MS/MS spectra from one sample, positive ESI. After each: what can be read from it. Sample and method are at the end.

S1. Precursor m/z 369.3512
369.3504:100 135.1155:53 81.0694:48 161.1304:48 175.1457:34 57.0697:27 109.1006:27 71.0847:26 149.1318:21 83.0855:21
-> Composition C27H45+; not identified further.

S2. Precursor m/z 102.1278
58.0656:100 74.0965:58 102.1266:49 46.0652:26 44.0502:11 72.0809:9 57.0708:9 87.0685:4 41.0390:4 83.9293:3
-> [M+H]+ of C6H15N, probably Triethylamine, CCN(CC)CC.
Peak formulas, by exact mass: m/z 102.1266 precursor; m/z 74.0965 C4H12N+; m/z 72.0809 C4H10N+; m/z 58.0656 C3H8N+; m/z 46.0652 C2H8N+; m/z 44.0502 C2H6N+
Candidates for C6H15N [M+H]+, with the chance of each: Triethylamine, CCN(CC)CC (0.80); none of these (0.20)

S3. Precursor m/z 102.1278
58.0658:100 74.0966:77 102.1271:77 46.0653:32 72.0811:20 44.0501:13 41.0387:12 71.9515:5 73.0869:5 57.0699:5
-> [M+H]+ of C6H15N, probably Triethylamine, CCN(CC)CC.
Peak formulas, by exact mass: m/z 102.1271 precursor; m/z 74.0966 C4H12N+; m/z 72.0811 C4H10N+; m/z 58.0658 C3H8N+; m/z 57.0699 C4H9+; m/z 46.0653 C2H8N+; m/z 44.0501 C2H6N+; m/z 41.0387 C3H5+
Candidates for C6H15N [M+H]+, with the chance of each: Triethylamine, CCN(CC)CC (0.80); none of these (0.20)

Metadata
Species: Homo sapiens
Acquired on: 6545 Q-TOF LC/MS
Data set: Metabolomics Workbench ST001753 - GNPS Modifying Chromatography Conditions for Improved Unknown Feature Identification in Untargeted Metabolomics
